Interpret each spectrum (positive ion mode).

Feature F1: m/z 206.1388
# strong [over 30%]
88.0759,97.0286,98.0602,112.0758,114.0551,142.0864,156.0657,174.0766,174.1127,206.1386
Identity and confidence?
Mass differences fit CH4O to 174.1127. Tentatively 4-(dimethylamino)-2-methoxy-6-methyloxane-3,5-diol, COC1OC(C)C(O)C(N(C)C)C1O or a related isomer (C9H19NO4, [M+H]+). Observed at 55 s.
Ranked candidates for C9H19NO4 [M+H]+: 4-(dimethylamino)-2-methoxy-6-methyloxane-3,5-diol, COC1OC(C)C(O)C(N(C)C)C1O, p=18%; not listed, p=82%

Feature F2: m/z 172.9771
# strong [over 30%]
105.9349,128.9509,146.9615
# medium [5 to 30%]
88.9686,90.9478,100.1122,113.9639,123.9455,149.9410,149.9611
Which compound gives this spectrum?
Reads as inorganic or metal-containing ion. Observed at 52 s.

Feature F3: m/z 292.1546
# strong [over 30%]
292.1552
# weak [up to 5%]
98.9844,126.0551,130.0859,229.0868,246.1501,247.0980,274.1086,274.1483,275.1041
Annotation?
Mass differences fit CH2O2 to 246.1501. Tentative composition C16H22NO4+. Observed at 46 s.

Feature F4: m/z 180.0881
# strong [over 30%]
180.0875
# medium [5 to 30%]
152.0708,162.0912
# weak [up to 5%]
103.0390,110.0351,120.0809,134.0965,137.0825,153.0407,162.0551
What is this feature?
Mass differences fit HNCO to 137.0825. Ion C7H10N5O+, likely [M+H]+ of C7H9N5O; structure open. Observed at 64 s.

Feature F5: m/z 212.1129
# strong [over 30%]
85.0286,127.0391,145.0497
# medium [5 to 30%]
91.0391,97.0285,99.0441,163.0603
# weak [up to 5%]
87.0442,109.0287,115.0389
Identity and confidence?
Tentatively Methyl beta-galactoside, COC1OC(CO)C(O)C(O)C1O or a related isomer (C7H14O6, [M+NH4]+). Likely class: Organooxygen compounds. Observed at 53 s.
Ranked candidates for C7H14O6 [M+NH4]+: Methyl beta-galactoside, COC1OC(CO)C(O)C(O)C1O, p=51%; 1-(5-hydroxy-4-methoxy-1,3-dioxan-2-yl)ethane-1,2-diol, COC1OC(C(O)CO)OCC1O, p=11%; not listed, p=38%

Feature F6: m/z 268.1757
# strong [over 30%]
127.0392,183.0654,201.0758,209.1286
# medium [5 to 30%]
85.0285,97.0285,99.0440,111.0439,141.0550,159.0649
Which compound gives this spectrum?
Tentative composition C11H26NO6+. This spectrum alone may not be enough to confirm it. Observed at 59 s.

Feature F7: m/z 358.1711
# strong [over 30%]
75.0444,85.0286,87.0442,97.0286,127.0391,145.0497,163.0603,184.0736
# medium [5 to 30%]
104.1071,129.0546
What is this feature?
By mass alone: 163.0603 C6H11O5+, 145.0497 C6H9O4+, 85.0286 C4H5O2+. No confident formula. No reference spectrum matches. Observed at 56 s.

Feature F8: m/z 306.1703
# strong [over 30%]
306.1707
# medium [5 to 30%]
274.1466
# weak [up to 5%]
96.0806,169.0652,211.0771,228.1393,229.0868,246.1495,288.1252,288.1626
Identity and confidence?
Mass differences fit C2H4O2 to 246.1495. Tentative composition C17H24NO4+. Observed at 46 s.

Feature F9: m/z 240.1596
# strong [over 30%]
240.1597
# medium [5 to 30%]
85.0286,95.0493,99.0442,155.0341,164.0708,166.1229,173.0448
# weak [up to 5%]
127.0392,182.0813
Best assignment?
Ion C13H22NO3+, likely [M+H]+ of C13H21NO3; structure open. A better scan would help confirm this. Observed at 58 s.

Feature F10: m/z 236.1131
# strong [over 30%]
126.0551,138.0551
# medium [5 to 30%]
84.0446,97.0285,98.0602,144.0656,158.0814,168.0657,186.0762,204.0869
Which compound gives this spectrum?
Mass differences fit CH4O to 204.0869. Likely Methyl 2-acetamido-2-deoxy-glucopyranoside, COC1OC(CO)C(O)C(O)C1NC(C)=O or a close isomer (C9H17NO6, [M+H]+). Observed at 57 s.

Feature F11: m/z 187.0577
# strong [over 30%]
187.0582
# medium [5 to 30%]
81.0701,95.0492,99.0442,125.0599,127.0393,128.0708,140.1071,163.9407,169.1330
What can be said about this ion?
Ion formula C6H12NaO5+; adduct and structure open. A better scan would help confirm this. Observed at 58 s.

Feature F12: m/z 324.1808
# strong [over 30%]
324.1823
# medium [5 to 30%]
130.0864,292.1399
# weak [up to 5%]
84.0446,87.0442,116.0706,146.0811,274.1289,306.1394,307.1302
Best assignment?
Tentative composition C17H26NO5+. A better scan would help confirm this. Observed at 63 s.

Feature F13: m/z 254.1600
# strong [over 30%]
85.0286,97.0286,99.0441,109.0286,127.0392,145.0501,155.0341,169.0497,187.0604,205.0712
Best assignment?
Tentative composition C10H24NO6+. This spectrum alone may not be enough to confirm it. Observed at 62 s.

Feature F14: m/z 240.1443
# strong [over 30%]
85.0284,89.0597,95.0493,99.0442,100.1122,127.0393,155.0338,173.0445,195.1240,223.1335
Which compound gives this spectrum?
Mass differences fit CH3NO to 195.1240. Tentative composition C9H22NO6+. This spectrum alone may not be enough to confirm it. Observed at 53 s.

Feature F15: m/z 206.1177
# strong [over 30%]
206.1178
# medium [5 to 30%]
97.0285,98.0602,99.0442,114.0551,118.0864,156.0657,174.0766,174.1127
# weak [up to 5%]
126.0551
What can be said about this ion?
Tentative composition C12H16NO2+. Observed at 60 s.

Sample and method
Source given for the study: Ocean Environmental Samples
MS platform: Q Exactive
Method: Q Exactive
Project: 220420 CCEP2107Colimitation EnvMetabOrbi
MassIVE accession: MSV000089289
